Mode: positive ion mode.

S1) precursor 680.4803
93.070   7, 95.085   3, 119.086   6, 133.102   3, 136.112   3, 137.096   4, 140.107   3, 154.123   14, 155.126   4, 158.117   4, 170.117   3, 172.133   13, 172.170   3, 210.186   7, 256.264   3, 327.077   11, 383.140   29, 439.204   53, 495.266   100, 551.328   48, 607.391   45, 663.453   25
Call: Likely Tris(2,4-di-tert-butylphenyl)phosphate, CC(C)(C)c1ccc(OP(=O)(Oc2ccc(C(C)(C)C)cc2C(C)(C)C)Oc2ccc(C(C)(C)C)cc2C(C)(C)C)c(C(C)(C)C)c1 (C42H63O4P, [M+NH4]+). Class: Organic phosphoric acids and derivatives. Elutes at 720 s.
Candidates for C42H63O4P [M+NH4]+, with the chance of each: 82% Tris(2,4-di-tert-butylphenyl)phosphate, CC(C)(C)c1ccc(OP(=O)(Oc2ccc(C(C)(C)C)cc2C(C)(C)C)Oc2ccc(C(C)(C)C)cc2C(C)(C)C)c(C(C)(C)C)c1; 18% other
Peak formulas, by exact mass: m/z 663.453 C42H64O4P+ (loss of NH3); m/z 607.391 C38H56O4P+ (loss of C4H11N); m/z 551.328 C34H48O4P+; m/z 495.266 C30H40O4P+; m/z 439.204 C26H32O4P+; m/z 383.140 C22H24O4P+; m/z 210.186 C13H24NO+; m/z 154.123 C9H16NO+; m/z 119.086 C9H11+; m/z 93.070 C7H9+

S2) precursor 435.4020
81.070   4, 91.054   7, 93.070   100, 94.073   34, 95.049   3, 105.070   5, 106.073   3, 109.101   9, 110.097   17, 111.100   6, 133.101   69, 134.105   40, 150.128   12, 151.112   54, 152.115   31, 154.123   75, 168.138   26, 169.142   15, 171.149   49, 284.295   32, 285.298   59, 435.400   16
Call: Fragments with one fitting formula: 171.149 C9H19N2O+, 168.138 C10H18NO+, 154.123 C9H16NO+, 151.112 C10H15O+, 150.128 C10H16N+, 133.101 C10H13+, 110.097 C7H12N+, 109.101 C8H13+, 105.070 C8H9+, 93.070 C7H9+, 91.054 C7H7+. Elutes at 715 s.

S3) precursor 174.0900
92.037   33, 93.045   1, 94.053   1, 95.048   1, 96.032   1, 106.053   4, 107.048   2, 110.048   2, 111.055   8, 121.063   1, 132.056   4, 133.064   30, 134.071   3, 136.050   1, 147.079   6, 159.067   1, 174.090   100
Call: Precursor loses HCN to 147.079. Fragments with one fitting formula: 134.071 C7H8N3+, 132.056 C7H6N3+. Elutes at 769 s.

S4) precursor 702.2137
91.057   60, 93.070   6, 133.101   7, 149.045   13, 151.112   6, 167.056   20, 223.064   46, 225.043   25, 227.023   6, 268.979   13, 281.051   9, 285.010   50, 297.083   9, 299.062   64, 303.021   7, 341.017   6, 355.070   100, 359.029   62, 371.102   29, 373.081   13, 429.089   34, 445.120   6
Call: Reads as siloxane background ion. Elutes at 729 s.

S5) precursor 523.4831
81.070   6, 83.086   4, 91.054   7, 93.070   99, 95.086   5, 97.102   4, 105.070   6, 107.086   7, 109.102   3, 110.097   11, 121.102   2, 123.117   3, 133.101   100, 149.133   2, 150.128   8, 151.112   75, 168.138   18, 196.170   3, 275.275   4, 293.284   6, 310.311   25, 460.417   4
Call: Tentative composition C32H63N2O3+. Another ion of the same compound would help confirm this. Elutes at 717 s.
Peak formulas, by exact mass: m/z 310.311 C20H40NO+; m/z 293.284 C20H37O+; m/z 168.138 C10H18NO+; m/z 151.112 C10H15O+; m/z 150.128 C10H16N+; m/z 133.101 C10H13+; m/z 110.097 C7H12N+; m/z 107.086 C8H11+; m/z 105.070 C8H9+; m/z 95.086 C7H11+; m/z 93.070 C7H9+; m/z 91.054 C7H7+; m/z 81.070 C6H9+

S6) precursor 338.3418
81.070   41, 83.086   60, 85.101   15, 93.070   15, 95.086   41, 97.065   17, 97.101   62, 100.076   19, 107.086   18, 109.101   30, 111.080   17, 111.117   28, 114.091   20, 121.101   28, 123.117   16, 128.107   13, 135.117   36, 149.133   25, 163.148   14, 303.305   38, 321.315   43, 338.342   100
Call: Ion C22H44NO+, likely [M+H]+ of C22H43NO; structure open. Class: Fatty Acyls. Elutes at 744 s.
Peak formulas, by exact mass: m/z 338.342 C22H44NO+ (precursor); m/z 321.315 C22H41O+ (loss of NH3); m/z 303.305 C22H39+ (loss of H2O + NH3); m/z 163.148 C12H19+; m/z 149.133 C11H17+; m/z 135.117 C10H15+; m/z 128.107 C7H14NO+; m/z 123.117 C9H15+; m/z 121.101 C9H13+; m/z 114.091 C6H12NO+; m/z 111.117 C8H15+; m/z 111.080 C7H11O+; m/z 109.101 C8H13+; m/z 107.086 C8H11+; m/z 100.076 C5H10NO+; m/z 97.101 C7H13+; m/z 97.065 C6H9O+; m/z 95.086 C7H11+; m/z 93.070 C7H9+; m/z 85.101 C6H13+; m/z 83.086 C6H11+; m/z 81.070 C6H9+

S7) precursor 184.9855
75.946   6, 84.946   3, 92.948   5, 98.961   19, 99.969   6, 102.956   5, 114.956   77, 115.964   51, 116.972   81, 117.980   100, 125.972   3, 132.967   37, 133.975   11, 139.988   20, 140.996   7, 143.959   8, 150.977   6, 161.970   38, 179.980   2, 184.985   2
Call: Reads as inorganic or metal-containing ion. Elutes at 729 s.

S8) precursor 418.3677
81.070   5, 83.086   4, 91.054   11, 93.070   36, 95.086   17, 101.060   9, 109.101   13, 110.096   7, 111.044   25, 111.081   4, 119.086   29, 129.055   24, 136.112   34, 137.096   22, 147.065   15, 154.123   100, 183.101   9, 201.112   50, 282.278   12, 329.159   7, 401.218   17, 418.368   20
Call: Tentative composition C27H48NO2+. Elutes at 752 s.
Peak formulas, by exact mass: m/z 418.368 C27H48NO2+ (precursor); m/z 282.278 C18H36NO+; m/z 154.123 C9H16NO+; m/z 137.096 C9H13O+; m/z 136.112 C9H14N+; m/z 119.086 C9H11+; m/z 111.081 C7H11O+; m/z 111.044 C6H7O2+; m/z 110.096 C7H12N+; m/z 109.101 C8H13+; m/z 101.060 C5H9O2+; m/z 95.086 C7H11+; m/z 93.070 C7H9+; m/z 91.054 C7H7+; m/z 81.070 C6H9+

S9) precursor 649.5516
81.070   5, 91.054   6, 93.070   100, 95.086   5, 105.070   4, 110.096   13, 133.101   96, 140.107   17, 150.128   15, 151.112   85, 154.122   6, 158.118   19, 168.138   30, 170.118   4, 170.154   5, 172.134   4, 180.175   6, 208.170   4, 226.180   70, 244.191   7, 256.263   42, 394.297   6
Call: Tentative composition C39H73N2O5+. Elutes at 708 s.
Peak formulas, by exact mass: m/z 394.297 C23H40NO4+; m/z 256.263 C16H34NO+; m/z 244.191 C13H26NO3+; m/z 226.180 C13H24NO2+; m/z 180.175 C12H22N+; m/z 172.134 C9H18NO2+; m/z 170.154 C10H20NO+; m/z 168.138 C10H18NO+; m/z 158.118 C8H16NO2+; m/z 154.122 C9H16NO+; m/z 151.112 C10H15O+; m/z 150.128 C10H16N+; m/z 140.107 C8H14NO+; m/z 133.101 C10H13+; m/z 110.096 C7H12N+; m/z 105.070 C8H9+; m/z 95.086 C7H11+; m/z 93.070 C7H9+; m/z 91.054 C7H7+; m/z 81.070 C6H9+

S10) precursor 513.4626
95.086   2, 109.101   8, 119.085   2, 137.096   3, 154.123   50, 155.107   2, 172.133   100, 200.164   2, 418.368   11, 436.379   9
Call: Ion C30H61N2O4+, likely [M+NH4]+ of C30H57NO4; structure open. Elutes at 692 s.
Peak formulas, by exact mass: m/z 436.379 C27H50NO3+ (loss of C3H11NO); m/z 418.368 C27H48NO2+ (loss of C3H13NO2); m/z 172.133 C9H18NO2+; m/z 154.123 C9H16NO+; m/z 109.101 C8H13+

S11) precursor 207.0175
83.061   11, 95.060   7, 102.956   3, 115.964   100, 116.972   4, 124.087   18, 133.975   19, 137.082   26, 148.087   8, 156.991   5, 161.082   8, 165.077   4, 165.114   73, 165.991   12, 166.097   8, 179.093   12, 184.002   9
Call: Fragments with one fitting formula: 95.060 C5H7N2+, 83.061 C4H7N2+. Elutes at 741 s.

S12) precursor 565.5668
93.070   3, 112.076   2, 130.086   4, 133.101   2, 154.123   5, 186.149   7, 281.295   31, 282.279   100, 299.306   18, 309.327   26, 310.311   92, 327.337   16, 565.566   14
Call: Likely N-[2-(hexadecanoylamino)ethyl]octadecanamide, CCCCCCCCCCCCCCCCCC(=O)NCCNC(=O)CCCCCCCCCCCCCCC or a close isomer (C36H72N2O2, [M+H]+). Elutes at 725 s.
Candidates for C36H72N2O2 [M+H]+, with the chance of each: 73% N-[2-(hexadecanoylamino)ethyl]octadecanamide, CCCCCCCCCCCCCCCCCC(=O)NCCNC(=O)CCCCCCCCCCCCCCC; 27% other
Peak formulas, by exact mass: m/z 565.566 C36H73N2O2+ (precursor); m/z 327.337 C20H43N2O+; m/z 310.311 C20H40NO+; m/z 309.327 C20H41N2+; m/z 299.306 C18H39N2O+; m/z 282.279 C18H36NO+; m/z 281.295 C18H37N2+; m/z 186.149 C10H20NO2+; m/z 154.123 C9H16NO+

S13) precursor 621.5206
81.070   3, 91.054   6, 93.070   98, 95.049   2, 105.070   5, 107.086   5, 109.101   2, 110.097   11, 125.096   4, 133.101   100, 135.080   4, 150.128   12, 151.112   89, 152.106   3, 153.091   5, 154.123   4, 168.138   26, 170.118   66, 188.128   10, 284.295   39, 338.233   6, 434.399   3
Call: Tentative composition C37H69N2O5+. Elutes at 700 s.
Peak formulas, by exact mass: m/z 338.233 C19H32NO4+; m/z 284.295 C18H38NO+; m/z 188.128 C9H18NO3+; m/z 170.118 C9H16NO2+; m/z 168.138 C10H18NO+; m/z 153.091 C9H13O2+; m/z 151.112 C10H15O+; m/z 150.128 C10H16N+; m/z 133.101 C10H13+; m/z 110.097 C7H12N+; m/z 107.086 C8H11+; m/z 105.070 C8H9+; m/z 93.070 C7H9+; m/z 91.054 C7H7+

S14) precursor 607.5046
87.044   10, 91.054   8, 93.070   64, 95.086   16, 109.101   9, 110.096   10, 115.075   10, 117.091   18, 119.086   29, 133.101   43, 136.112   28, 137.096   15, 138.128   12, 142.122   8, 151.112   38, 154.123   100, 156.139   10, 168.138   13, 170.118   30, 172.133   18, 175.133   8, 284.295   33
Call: Tentative composition C36H67N2O5+. Elutes at 697 s.
Peak formulas, by exact mass: m/z 284.295 C18H38NO+; m/z 175.133 C9H19O3+; m/z 172.133 C9H18NO2+; m/z 170.118 C9H16NO2+; m/z 168.138 C10H18NO+; m/z 156.139 C9H18NO+; m/z 154.123 C9H16NO+; m/z 151.112 C10H15O+; m/z 142.122 C8H16NO+; m/z 138.128 C9H16N+; m/z 137.096 C9H13O+; m/z 136.112 C9H14N+; m/z 133.101 C10H13+; m/z 119.086 C9H11+; m/z 117.091 C6H13O2+; m/z 115.075 C6H11O2+; m/z 110.096 C7H12N+; m/z 109.101 C8H13+; m/z 95.086 C7H11+; m/z 93.070 C7H9+; m/z 91.054 C7H7+; m/z 87.044 C4H7O2+

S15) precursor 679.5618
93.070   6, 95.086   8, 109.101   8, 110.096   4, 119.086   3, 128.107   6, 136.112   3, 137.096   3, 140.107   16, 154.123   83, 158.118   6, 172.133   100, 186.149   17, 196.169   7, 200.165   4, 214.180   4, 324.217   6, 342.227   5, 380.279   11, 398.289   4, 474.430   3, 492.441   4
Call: Formula candidates: C40H75N2O6+ (score 0.62, explains 96%). If C40H75N2O6+: peaks explained: 492.441 C31H58NO3+, 398.289 C22H40NO5+, 380.279 C22H38NO4+, 342.227 C18H32NO5+, 324.217 C18H30NO4+, 214.180 C12H24NO2+, 200.165 C11H22NO2+, 196.169 C12H22NO+, 186.149 C10H20NO2+, 172.133 C9H18NO2+, 158.118 C8H16NO2+, 154.123 C9H16NO+, 140.107 C8H14NO+, 128.107 C7H14NO+, 109.101 C8H13+, 95.086 C7H11+, 93.070 C7H9+. Elutes at 714 s.

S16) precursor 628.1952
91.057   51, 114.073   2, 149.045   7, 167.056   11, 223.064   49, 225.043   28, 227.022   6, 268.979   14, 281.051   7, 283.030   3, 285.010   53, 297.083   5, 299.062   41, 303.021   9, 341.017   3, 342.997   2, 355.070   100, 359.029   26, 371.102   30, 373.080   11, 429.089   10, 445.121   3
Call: Reads as siloxane background ion. Elutes at 699 s.

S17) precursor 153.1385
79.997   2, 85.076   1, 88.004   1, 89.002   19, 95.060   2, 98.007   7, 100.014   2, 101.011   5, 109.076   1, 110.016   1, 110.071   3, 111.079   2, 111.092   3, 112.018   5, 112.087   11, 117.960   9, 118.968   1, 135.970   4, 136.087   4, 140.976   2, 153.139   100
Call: The ion is C9H17N2+. This scan alone may not settle the call. Elutes at 747 s.

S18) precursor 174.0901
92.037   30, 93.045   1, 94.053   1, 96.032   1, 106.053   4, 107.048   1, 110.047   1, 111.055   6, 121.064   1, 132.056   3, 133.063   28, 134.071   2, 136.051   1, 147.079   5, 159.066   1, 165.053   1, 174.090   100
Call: Precursor loses HCN to 147.079. Fragments with one fitting formula: 134.071 C7H8N3+, 132.056 C7H6N3+. Elutes at 696 s.

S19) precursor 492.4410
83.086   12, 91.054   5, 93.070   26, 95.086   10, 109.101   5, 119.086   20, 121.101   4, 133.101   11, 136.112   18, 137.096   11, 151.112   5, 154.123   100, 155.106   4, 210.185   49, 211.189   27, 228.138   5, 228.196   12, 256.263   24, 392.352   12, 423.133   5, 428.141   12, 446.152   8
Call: Tentative composition C31H58NO3+. Elutes at 745 s.
Peak formulas, by exact mass: m/z 392.352 C25H46NO2+; m/z 256.263 C16H34NO+; m/z 228.196 C13H26NO2+; m/z 210.185 C13H24NO+; m/z 155.106 C9H15O2+; m/z 154.123 C9H16NO+; m/z 151.112 C10H15O+; m/z 137.096 C9H13O+; m/z 136.112 C9H14N+; m/z 133.101 C10H13+; m/z 119.086 C9H11+; m/z 109.101 C8H13+; m/z 95.086 C7H11+; m/z 93.070 C7H9+; m/z 91.054 C7H7+; m/z 83.086 C6H11+

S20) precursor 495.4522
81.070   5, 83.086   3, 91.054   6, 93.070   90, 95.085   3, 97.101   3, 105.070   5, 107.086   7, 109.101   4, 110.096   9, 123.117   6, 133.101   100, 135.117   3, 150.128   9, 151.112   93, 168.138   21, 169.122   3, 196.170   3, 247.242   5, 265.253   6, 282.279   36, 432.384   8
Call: Tentative composition C30H59N2O3+. Another ion of the same compound would help confirm this. Elutes at 690 s.
Peak formulas, by exact mass: m/z 432.384 C28H50NO2+ (loss of C2H9NO); m/z 282.279 C18H36NO+; m/z 265.253 C18H33O+; m/z 247.242 C18H31+; m/z 168.138 C10H18NO+; m/z 151.112 C10H15O+; m/z 150.128 C10H16N+; m/z 133.101 C10H13+; m/z 123.117 C9H15+; m/z 110.096 C7H12N+; m/z 107.086 C8H11+; m/z 105.070 C8H9+; m/z 93.070 C7H9+; m/z 91.054 C7H7+; m/z 81.070 C6H9+

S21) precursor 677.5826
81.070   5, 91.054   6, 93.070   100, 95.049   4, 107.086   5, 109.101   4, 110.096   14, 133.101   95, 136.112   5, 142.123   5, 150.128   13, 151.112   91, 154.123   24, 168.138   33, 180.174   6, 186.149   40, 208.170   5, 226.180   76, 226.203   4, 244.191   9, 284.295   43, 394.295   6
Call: Formula candidates: C41H77N2O5+ (score 0.77, explains 97%). If C41H77N2O5+: main product ions: 394.295 C23H40NO4+, 284.295 C18H38NO+, 244.191 C13H26NO3+, 226.180 C13H24NO2+, 208.170 C13H22NO+, 186.149 C10H20NO2+, 180.174 C12H22N+, 168.138 C10H18NO+, 154.123 C9H16NO+, 151.112 C10H15O+, 150.128 C10H16N+, 142.123 C8H16NO+, 136.112 C9H14N+, 133.101 C10H13+, 110.096 C7H12N+, 107.086 C8H11+, 95.049 C6H7O+, 93.070 C7H9+, 91.054 C7H7+, 81.070 C6H9+. Elutes at 749 s.

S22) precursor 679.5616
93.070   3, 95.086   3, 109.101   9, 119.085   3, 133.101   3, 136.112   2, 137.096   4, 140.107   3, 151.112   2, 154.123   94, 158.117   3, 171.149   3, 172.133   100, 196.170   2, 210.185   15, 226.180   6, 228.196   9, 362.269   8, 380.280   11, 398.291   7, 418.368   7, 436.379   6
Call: Formula candidates: C40H75N2O6+ (score 0.66, explains 100%). If C40H75N2O6+: fragment formulas: 436.379 C27H50NO3+, 418.368 C27H48NO2+, 398.291 C22H40NO5+, 380.280 C22H38NO4+, 362.269 C22H36NO3+, 228.196 C13H26NO2+, 226.180 C13H24NO2+, 210.185 C13H24NO+, 172.133 C9H18NO2+, 154.123 C9H16NO+, 109.101 C8H13+. Elutes at 693 s.

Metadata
Source given for the study: environmental samples
Instrument: Q Exactive
Study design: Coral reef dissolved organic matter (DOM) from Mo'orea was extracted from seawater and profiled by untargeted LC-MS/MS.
Material: seawater DOM (PPL extract)
Setting: coral reef, Mo'orea
Method: Q Exactive LC-MS/MS, PPL extract
Study: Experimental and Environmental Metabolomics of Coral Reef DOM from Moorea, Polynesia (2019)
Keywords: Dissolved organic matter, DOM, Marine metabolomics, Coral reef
